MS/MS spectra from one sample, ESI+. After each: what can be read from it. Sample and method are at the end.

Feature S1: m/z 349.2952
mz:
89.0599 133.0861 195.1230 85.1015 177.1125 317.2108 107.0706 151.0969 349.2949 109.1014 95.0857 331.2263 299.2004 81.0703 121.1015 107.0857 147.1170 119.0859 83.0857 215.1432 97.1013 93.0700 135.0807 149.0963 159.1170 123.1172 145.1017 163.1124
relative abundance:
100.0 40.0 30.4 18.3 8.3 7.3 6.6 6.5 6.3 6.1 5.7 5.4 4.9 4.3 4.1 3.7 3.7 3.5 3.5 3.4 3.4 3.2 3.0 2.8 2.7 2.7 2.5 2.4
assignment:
- - [C8H19O5+] [C6H13+] - - [C4H11O3+] [C6H15O4+] [C19H41O5+ precursor] [C8H13+] [C7H11+] - - [C6H9+] [C9H13+] - - - - - - - - - - - - -
Call: [M+H]+ of C19H40O5; a weak lead is 2-[2-[2-(2-undecoxyethoxy)ethoxy]ethoxy]ethanol, CCCCCCCCCCCOCCOCCOCCOCCO or something close to it. Likely class: Organooxygen compounds. It comes off at 10.7 min.
Chance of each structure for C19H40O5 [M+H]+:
- 2-[2-[2-(2-undecoxyethoxy)ethoxy]ethoxy]ethanol, CCCCCCCCCCCOCCOCCOCCOCCO (0.54)
- 2-[2-[2-[2-(3-methyldecoxy)ethoxy]ethoxy]ethoxy]ethanol, CCCCCCCC(C)CCOCCOCCOCCOCCO (0.05)
- other (0.41)

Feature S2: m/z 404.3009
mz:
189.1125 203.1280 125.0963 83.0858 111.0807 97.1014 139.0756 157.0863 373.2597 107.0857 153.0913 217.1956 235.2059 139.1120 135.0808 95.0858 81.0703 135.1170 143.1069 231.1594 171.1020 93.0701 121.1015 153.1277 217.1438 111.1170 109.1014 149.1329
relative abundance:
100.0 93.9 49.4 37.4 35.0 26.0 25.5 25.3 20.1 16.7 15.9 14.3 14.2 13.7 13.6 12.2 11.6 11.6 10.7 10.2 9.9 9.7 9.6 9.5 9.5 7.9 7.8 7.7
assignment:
[C9H17O4+] [C10H19O4+] [C8H13O+] [C6H11+] [C7H11O+] [C7H13+] [C8H11O2+] [C8H13O3+] [C20H37O6+ (loss of CH5N)] [C8H11+] [C9H13O2+] [C16H25+] - [C9H15O+] [C9H11O+] [C7H11+] [C6H9+] [C10H15+] [C8H15O2+] [C12H23O4+] [C9H15O3+] [C7H9+] [C9H13+] [C10H17O+] [C11H21O4+] [C8H15+] [C8H13+] [C11H17+]
Call: Ion C21H42NO6+, likely [M+NH4]+ of C21H38O6; structure open. It comes off at 10.9 min.

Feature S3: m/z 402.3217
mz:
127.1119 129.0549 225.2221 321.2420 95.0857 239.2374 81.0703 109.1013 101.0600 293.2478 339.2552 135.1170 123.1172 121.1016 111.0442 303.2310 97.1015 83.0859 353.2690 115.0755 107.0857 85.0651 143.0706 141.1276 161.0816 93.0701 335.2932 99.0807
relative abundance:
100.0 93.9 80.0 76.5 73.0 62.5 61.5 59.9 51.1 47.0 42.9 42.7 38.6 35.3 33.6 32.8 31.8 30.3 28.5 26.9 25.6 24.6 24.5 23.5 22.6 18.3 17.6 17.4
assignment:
[C8H15O+] [C6H9O3+] [C15H29O+] [C20H33O3+ (loss of C2H11NO2)] [C7H11+] [C16H31O+] [C6H9+] [C8H13+] [C5H9O2+] [C19H33O2+] - [C10H15+] [C9H15+] [C9H13+] [C6H7O2+] - [C7H13+] [C6H11+] [C21H37O4+ (loss of CH7NO)] [C6H11O2+] [C8H11+] [C5H9O+] [C7H11O3+] [C9H17O+] [C7H13O4+] [C7H9+] - [C6H11O+]
Call: Ion C22H44NO5+, likely [M+NH4]+ of C22H40O5; structure open. It comes off at 11.1 min.

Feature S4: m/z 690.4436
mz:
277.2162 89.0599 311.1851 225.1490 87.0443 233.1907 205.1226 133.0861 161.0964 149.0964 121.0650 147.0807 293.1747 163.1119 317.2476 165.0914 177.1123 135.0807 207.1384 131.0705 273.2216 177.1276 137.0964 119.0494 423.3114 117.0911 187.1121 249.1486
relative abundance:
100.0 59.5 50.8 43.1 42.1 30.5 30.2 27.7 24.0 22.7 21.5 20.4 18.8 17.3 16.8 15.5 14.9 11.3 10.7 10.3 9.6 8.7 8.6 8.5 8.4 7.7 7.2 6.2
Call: Tentative formulas, best first: C35H64NO12+ 0.61. The first would be C35H60O12 as [M+NH4]+. Assuming C35H64NO12+: fragment formulas: 423.3114 C25H43O5+, 317.2476 C21H33O2+, 311.1851 C17H27O5+, 293.1747 C17H25O4+, 277.2162 C18H29O2+, 273.2216 C19H29O+, 249.1486 C15H21O3+, 233.1907 C16H25O+, 225.1490 C13H21O3+, 207.1384 C13H19O2+, 205.1226 C13H17O2+, 187.1121 C13H15O+, 177.1276 C12H17O+, 177.1123 C8H17O4+, 165.0914 C10H13O2+, 163.1119 C11H15O+, 161.0964 C11H13O+, 149.0964 C10H13O+, 147.0807 C10H11O+, 137.0964 C9H13O+, 135.0807 C9H11O+, 133.0861 C6H13O3+, 131.0705 C6H11O3+, 121.0650 C8H9O+, 119.0494 C8H7O+, 117.0911 C6H13O2+, 89.0599 C4H9O2+, 87.0443 C4H7O2+. It comes off at 11.1 min.

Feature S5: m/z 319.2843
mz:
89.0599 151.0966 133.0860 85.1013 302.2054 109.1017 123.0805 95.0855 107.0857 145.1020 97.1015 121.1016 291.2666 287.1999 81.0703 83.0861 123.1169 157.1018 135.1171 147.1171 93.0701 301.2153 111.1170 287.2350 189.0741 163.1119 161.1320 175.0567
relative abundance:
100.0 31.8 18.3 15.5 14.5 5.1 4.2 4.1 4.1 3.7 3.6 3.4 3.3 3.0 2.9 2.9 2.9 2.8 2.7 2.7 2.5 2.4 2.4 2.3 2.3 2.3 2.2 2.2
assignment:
- [C6H15O4+] - [C6H13+] - [C8H13+] [C8H11O+] [C7H11+] [C8H11+] - - - - - - - - - - - - - - - - - - -
Call: Likely Triethylene Glycol Monododecyl Ether, CCCCCCCCCCCCOCCOCCOCCO or a close isomer (C18H38O4, [M+H]+). Likely class: Organooxygen compounds. It comes off at 11.2 min.
Chance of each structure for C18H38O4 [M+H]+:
- Triethylene Glycol Monododecyl Ether, CCCCCCCCCCCCOCCOCCOCCO (0.77)
- other (0.23)

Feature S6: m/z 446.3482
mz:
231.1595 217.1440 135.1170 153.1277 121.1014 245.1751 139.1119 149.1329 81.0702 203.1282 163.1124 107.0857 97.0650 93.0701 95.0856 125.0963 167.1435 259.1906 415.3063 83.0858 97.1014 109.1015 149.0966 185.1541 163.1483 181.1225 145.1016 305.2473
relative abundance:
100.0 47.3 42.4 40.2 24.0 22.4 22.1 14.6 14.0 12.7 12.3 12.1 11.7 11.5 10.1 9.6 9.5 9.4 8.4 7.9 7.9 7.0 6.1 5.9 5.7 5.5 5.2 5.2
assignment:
[C12H23O4+] [C11H21O4+] [C10H15+] [C10H17O+] [C9H13+] [C13H25O4+] [C9H15O+] [C11H17+] [C6H9+] [C10H19O4+] [C11H15O+] [C8H11+] [C6H9O+] [C7H9+] [C7H11+] [C8H13O+] [C11H19O+] [C14H27O4+] [C23H43O6+ (loss of CH5N)] [C6H11+] [C7H13+] [C8H13+] [C10H13O+] [C11H21O2+] [C12H19+] [C11H17O2+] [C11H13+] -
Call: Ion C24H48NO6+, likely [M+NH4]+ of C24H44O6; structure open. Likely class: Fatty Acyls. It comes off at 11.3 min.

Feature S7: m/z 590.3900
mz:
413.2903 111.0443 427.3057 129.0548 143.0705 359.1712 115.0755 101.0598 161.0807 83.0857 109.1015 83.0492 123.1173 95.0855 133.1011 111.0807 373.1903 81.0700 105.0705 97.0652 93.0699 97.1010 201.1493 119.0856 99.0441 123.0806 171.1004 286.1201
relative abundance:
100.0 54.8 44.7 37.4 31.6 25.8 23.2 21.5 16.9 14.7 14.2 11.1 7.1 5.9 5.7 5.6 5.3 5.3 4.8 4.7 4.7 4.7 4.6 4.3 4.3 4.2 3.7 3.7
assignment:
[C23H41O6+] [C6H7O2+] [C24H43O6+] [C6H9O3+] [C7H11O3+] [C17H27O8+] [C6H11O2+] [C5H9O2+] [C7H13O4+] [C6H11+] [C8H13+] [C5H7O+] [C9H15+] [C7H11+] [C10H13+] [C7H11O+] - [C6H9+] [C8H9+] [C6H9O+] [C7H9+] [C7H13+] [C11H21O3+] [C9H11+] [C5H7O2+] [C8H11O+] - -
Call: Best ion formula, uncertain: C30H56NO10+. It comes off at 11.3 min.

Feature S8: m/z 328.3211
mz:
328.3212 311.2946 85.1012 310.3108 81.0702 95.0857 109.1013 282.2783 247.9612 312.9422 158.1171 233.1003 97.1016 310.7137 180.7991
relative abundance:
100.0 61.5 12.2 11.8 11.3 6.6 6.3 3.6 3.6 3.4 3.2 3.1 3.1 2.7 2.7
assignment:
[C20H42NO2+ precursor] [C20H39O2+ (loss of NH3)] [C6H13+] [C20H40NO+ (loss of H2O)] [C6H9+] [C7H11+] [C8H13+] - - - [C8H16NO2+] - [C7H13+] - -
Call: Likely NAE 18:0, CCCCCCCCCCCCCCCCCC(=O)NCCO or a close isomer (C20H41NO2, [M+H]+). Likely class: Organonitrogen compounds. It comes off at 11.5 min.
Chance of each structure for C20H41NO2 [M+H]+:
- NAE 18:0, CCCCCCCCCCCCCCCCCC(=O)NCCO (0.80)
- other (0.20)

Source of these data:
Source given for the study: environmental samples
Instrument: Q-Exactive
Preparation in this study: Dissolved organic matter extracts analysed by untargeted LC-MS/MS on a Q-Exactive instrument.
This injection: material: seawater dissolved organic matter extract; method: Q-Exactive LC-MS/MS
Title: DOM Scripps Pier - 02162016
Keywords: dissolved organic matter, metabolomics, non-targted LC-MS/MS
